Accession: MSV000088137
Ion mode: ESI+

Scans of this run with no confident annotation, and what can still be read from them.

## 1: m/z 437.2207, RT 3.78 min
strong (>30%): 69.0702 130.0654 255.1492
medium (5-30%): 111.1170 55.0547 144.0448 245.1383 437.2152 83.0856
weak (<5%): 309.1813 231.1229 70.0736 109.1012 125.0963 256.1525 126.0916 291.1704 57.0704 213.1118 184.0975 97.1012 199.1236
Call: Fragments with one fitting formula: 130.0654 C9H8N+, 111.1170 C8H15+, 83.0856 C6H11+, 69.0702 C5H9+, 55.0547 C4H7+. Often a marker: 130.0654 (indole methylene); isomers are possible. No formula scored well. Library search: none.

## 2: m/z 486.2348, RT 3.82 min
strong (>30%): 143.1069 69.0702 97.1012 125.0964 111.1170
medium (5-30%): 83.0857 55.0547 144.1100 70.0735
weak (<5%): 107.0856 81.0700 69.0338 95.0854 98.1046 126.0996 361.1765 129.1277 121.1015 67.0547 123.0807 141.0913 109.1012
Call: Fragments with one fitting formula: 143.1069 C8H15O2+, 125.0964 C8H13O+, 111.1170 C8H15+, 97.1012 C7H13+, 69.0702 C5H9+. Formula candidates: C23H36NO10+ (86% of fragment height); C24H40NO5S2+ (86% of fragment height). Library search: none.

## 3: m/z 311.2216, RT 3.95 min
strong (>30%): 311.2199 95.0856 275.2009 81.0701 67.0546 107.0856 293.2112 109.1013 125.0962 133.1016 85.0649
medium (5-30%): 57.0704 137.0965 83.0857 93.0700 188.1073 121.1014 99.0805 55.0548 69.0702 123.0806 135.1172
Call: Neutral losses: H2O to 293.2112, 2 H2O to 275.2009. Fragments with one fitting formula: 109.1013 C8H13+, 107.0856 C8H11+, 95.0856 C7H11+, 81.0701 C6H9+, 67.0546 C5H7+. No formula scored well. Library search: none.

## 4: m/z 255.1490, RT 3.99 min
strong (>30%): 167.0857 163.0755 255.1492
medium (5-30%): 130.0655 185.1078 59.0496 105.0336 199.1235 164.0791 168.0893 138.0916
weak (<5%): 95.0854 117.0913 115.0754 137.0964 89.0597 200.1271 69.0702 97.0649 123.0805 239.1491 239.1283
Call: Fragments with one fitting formula: 138.0916 C8H12NO+, 130.0655 C9H8N+, 59.0496 C3H7O+. Often a marker: 130.0655 (indole methylene); isomers are possible. No formula scored well. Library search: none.

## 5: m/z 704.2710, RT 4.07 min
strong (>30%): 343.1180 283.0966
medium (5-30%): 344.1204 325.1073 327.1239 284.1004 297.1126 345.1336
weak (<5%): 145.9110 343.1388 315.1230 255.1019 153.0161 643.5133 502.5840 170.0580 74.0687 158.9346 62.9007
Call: Formula candidates: C38H42NO12+ (72% of fragment height). The first would be C38H41NO12 as [M+H]+. If C38H42NO12+: assigned ions: 343.1180 C19H19O6+, 325.1073 C19H17O5+, 283.0966 C17H15O4+. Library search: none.

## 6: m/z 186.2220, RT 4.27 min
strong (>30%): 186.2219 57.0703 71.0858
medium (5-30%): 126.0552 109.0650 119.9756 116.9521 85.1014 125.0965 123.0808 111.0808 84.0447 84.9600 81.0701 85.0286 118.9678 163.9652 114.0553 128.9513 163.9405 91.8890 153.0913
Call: Fragments: 85.1014 C6H13+, 71.0858 C5H11+, 57.0703 C4H9+. Ion formula C12H28N+; adduct and structure open.

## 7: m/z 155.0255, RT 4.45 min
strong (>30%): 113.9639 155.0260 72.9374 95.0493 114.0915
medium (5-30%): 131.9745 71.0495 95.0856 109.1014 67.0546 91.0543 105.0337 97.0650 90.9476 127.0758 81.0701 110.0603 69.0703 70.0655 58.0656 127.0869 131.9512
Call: Ion formula probably C8H8ClO+. This spectrum alone may not be enough to confirm it. Much of the strong signal is not assigned to this ion.

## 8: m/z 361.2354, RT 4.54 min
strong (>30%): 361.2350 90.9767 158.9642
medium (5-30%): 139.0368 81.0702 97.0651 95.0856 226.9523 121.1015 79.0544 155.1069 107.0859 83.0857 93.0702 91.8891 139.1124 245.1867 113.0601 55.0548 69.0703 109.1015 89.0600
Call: Ion formula probably C20H34NaO4+. This scan alone may not settle the call.

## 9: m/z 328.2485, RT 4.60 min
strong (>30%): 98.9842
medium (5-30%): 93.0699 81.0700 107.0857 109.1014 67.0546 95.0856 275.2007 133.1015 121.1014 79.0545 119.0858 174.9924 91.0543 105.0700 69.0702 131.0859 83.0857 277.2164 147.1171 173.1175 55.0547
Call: Fragments: 93.0699 C7H9+, 81.0700 C6H9+. C18H34NO4+; most likely C18H30O4 as [M+NH4]+. No structure assigned. Confidence 0.93.

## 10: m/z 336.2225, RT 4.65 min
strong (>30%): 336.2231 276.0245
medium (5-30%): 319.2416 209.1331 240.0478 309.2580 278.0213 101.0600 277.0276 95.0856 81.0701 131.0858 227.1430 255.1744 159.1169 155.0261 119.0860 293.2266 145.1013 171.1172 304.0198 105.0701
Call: Fragments with one fitting formula: 131.0858 C10H11+, 119.0860 C9H11+, 101.0600 C5H9O2+, 95.0856 C7H11+, 81.0701 C6H9+. No formula scored well. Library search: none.

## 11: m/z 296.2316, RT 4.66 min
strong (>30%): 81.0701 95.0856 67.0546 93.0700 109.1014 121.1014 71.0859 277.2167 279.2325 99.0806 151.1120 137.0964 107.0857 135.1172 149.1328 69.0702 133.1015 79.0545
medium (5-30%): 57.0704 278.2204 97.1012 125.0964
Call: Neutral losses: H2O to 278.2204. Fragments with one fitting formula: 109.1014 C8H13+, 95.0856 C7H11+, 93.0700 C7H9+, 81.0701 C6H9+, 67.0546 C5H7+. No formula scored well. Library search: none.

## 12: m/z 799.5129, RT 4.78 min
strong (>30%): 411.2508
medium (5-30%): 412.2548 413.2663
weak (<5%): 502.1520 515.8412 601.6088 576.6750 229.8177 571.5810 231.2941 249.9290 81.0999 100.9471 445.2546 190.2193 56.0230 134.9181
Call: Ion formula C48H72NaO8+; adduct and structure open. This scan alone may not settle the call. Confidence 0.98.

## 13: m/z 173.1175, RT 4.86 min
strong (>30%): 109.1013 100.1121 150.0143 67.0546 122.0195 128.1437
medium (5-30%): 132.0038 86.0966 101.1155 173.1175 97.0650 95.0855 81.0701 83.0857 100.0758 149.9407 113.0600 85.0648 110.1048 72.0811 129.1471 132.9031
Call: Neutral losses: CH2O2 + H2O to 109.1013. Fragments with one fitting formula: 109.1013 C8H13+, 100.1121 C6H14N+, 97.0650 C6H9O+, 95.0855 C7H11+, 67.0546 C5H7+. No formula scored well. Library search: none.

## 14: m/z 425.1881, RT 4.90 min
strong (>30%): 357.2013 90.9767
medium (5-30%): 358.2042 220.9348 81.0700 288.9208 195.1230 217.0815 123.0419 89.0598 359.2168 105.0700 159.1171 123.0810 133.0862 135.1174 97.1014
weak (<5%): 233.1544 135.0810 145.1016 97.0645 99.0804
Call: Fragments with one fitting formula: 159.1171 C12H15+, 123.0810 C8H11O+, 105.0700 C8H9+, 89.0598 C4H9O2+, 81.0700 C6H9+. No formula scored well. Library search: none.

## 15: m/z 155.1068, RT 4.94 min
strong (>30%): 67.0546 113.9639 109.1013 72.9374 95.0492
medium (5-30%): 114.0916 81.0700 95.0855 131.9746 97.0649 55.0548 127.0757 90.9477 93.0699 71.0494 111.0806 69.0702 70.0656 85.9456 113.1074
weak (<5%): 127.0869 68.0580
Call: Neutral losses: CH2O2 to 109.1013, C2H4O2 to 95.0855. Assigned ions: 109.1013 C8H13+, 97.0649 C6H9O+, 95.0855 C7H11+, 95.0492 C6H7O+, 81.0700 C6H9+, 67.0546 C5H7+. C9H15O2+; most likely C9H14O2 as [M+H]+. No structure assigned. Confidence 0.87.

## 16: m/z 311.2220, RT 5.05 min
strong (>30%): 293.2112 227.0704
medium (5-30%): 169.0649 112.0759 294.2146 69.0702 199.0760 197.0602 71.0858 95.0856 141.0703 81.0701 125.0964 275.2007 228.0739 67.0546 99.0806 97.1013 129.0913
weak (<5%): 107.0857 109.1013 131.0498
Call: Neutral losses: H2O to 293.2112. Peaks explained: 293.2112 C18H29O3+, 141.0703 C11H9+, 95.0856 C7H11+, 81.0701 C6H9+, 71.0858 C5H11+, 69.0702 C5H9+. Ion formula probably C18H31O4+.

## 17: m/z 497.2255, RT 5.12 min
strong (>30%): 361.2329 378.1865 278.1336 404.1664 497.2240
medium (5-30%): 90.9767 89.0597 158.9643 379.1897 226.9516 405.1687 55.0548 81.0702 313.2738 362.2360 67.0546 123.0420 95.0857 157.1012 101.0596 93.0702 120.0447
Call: Fragments with one fitting formula: 95.0857 C7H11+, 89.0597 C4H9O2+, 81.0702 C6H9+, 67.0546 C5H7+, 55.0548 C4H7+. Often a marker: 89.0597 (polyethylene glycol unit); isomers are possible. No formula scored well. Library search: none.

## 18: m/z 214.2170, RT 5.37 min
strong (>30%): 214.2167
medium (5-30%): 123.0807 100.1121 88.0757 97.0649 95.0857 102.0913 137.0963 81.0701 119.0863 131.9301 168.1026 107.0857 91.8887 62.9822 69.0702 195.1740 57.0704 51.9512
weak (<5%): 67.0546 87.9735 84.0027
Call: C13H28NO+; most likely C13H27NO as [M+H]+. No structure assigned. This scan alone may not settle the call. Confidence 0.75.

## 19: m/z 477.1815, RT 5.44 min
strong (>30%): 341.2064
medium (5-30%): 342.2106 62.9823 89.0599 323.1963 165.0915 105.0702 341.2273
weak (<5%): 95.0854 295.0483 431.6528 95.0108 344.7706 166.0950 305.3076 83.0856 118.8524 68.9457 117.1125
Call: Fragments with one fitting formula: 165.0915 C10H13O2+, 105.0702 C8H9+, 89.0599 C4H9O2+. No formula scored well. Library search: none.

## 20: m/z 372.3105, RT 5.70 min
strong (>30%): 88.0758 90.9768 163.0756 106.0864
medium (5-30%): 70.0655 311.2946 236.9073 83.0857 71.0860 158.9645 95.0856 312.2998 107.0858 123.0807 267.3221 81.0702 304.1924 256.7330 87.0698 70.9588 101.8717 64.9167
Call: Main product ions: 163.0756 C10H11O2+, 88.0758 C4H10NO+. Ion formula probably C21H42NO4+. Confidence 0.74.

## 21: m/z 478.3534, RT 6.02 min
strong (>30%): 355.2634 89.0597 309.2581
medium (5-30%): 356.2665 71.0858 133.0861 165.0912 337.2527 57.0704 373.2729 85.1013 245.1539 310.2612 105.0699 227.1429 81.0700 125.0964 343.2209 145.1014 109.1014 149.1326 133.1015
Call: Assigned ions: 245.1539 C16H21O2+, 165.0912 C10H13O2+, 105.0699 C8H9+, 85.1013 C6H13+, 71.0858 C5H11+, 57.0704 C4H9+. Ion formula C28H48NO5+; adduct and structure open.

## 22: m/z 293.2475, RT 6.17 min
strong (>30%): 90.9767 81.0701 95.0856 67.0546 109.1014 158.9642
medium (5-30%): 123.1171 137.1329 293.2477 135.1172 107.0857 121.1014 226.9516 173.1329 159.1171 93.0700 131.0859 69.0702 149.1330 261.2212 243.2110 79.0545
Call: Assigned ions: 137.1329 C10H17+, 123.1171 C9H15+, 109.1014 C8H13+, 95.0856 C7H11+, 81.0701 C6H9+, 67.0546 C5H7+. Ion formula C19H33O2+; adduct and structure open. Confidence 1.00.
